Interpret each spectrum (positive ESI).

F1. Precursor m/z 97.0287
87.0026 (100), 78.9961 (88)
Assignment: Tentative composition C5H5O2+. A better scan would help confirm this. Retention 247 s.

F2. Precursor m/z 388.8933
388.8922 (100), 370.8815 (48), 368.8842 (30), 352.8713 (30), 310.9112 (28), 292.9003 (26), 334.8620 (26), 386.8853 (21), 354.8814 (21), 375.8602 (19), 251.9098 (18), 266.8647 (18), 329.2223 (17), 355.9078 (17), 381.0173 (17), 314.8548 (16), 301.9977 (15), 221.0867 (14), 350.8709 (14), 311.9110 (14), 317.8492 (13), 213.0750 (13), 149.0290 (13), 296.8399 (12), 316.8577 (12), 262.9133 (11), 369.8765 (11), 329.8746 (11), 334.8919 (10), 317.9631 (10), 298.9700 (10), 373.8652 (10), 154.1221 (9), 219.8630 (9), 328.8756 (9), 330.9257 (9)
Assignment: Losses from the precursor: H2O to 370.8815, HF to 368.8842, 2 H2O to 352.8713, 3 H2O to 334.8620. Retention 248 s.

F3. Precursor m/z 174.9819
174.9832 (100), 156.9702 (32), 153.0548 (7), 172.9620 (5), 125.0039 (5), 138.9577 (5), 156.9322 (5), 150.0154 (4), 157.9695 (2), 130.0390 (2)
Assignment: Likely inorganic or metal-containing ion. A better scan would help confirm this. Confidence 0.78. Retention 249 s.

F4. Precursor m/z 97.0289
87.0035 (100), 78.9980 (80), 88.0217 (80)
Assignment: Tentative composition C5H5O2+. A better scan would help confirm this. Much of the strong signal is not assigned to this ion. Retention 250 s.

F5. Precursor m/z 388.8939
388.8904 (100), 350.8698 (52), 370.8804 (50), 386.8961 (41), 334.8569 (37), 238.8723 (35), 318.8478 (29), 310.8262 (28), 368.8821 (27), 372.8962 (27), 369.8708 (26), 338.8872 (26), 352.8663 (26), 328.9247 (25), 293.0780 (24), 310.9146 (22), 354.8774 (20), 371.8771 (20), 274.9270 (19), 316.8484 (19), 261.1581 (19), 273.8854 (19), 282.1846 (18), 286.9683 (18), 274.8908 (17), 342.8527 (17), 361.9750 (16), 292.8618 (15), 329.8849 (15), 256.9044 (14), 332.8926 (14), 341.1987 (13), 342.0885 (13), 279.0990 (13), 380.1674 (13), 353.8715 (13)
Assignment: Losses from the precursor: H2O to 370.8804, C2H6O to 342.8527. Retention 256 s.

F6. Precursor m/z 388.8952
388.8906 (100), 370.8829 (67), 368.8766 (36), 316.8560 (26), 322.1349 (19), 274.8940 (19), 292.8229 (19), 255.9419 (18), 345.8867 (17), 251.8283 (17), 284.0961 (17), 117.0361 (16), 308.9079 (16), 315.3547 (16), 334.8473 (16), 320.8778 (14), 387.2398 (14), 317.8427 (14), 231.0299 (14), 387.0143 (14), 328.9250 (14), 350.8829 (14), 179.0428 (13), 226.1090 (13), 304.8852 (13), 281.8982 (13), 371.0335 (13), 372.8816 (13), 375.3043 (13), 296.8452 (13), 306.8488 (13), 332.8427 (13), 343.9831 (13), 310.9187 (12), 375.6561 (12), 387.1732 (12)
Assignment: Losses from the precursor: H2O to 370.8829, HNCO to 345.8867. Retention 258 s.

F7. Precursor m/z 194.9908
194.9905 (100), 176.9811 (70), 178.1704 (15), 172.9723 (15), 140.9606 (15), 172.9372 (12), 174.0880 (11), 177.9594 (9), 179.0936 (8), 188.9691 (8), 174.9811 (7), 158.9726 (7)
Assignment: Tentative composition C6H4NaO6+. A better scan would help confirm this. Retention 259 s.

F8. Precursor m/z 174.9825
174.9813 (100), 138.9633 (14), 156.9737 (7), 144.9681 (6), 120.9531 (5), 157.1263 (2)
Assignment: Likely inorganic or metal-containing ion. A better scan would help confirm this. Confidence 0.74. Retention 260 s.

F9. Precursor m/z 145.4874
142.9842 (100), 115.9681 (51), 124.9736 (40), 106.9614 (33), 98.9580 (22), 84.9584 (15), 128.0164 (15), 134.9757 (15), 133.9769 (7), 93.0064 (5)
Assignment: Likely inorganic or metal-containing ion. A better scan would help confirm this. Confidence 0.76. Retention 264 s.

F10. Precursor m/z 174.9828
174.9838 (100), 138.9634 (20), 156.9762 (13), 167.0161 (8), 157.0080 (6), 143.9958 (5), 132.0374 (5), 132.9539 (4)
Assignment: Likely inorganic or metal-containing ion. A better scan would help confirm this. Confidence 0.76. Retention 268 s.

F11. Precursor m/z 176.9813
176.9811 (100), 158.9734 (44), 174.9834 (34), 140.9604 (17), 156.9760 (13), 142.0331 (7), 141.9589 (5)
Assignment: Likely inorganic or metal-containing ion. A better scan would help confirm this. Confidence 0.78. Retention 270 s.

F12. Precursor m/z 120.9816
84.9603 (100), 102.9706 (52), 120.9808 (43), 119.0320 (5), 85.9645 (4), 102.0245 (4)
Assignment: Likely inorganic or metal-containing ion. A better scan would help confirm this. Confidence 0.76. Retention 275 s.

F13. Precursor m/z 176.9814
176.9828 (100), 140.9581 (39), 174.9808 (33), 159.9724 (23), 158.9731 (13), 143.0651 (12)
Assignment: Likely inorganic or metal-containing ion. A better scan would help confirm this. Confidence 0.78. Retention 277 s.

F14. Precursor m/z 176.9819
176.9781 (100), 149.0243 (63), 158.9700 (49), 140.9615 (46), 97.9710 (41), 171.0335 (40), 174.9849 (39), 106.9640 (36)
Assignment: Likely inorganic or metal-containing ion. A better scan would help confirm this. Confidence 0.77. Retention 278 s.

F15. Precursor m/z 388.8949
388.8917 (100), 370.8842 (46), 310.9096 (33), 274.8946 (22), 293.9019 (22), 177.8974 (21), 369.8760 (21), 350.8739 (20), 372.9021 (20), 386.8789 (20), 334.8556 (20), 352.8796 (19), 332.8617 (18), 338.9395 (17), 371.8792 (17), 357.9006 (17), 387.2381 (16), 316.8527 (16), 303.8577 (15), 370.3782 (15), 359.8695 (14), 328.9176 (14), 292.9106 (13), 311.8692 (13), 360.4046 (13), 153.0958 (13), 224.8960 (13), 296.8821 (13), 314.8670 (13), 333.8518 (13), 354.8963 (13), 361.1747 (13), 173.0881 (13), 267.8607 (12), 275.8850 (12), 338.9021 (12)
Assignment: Losses from the precursor: H2O to 370.8842. Retention 279 s.

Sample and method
Species: Homo sapiens
Mass spectrometer: maXis
Sample: clinical group: healthy; material: facial skin swab; method: C18 reverse phase, ESI positive, maXis; extract: ethanol-water 1:1
Dataset: Shiseido skin samples
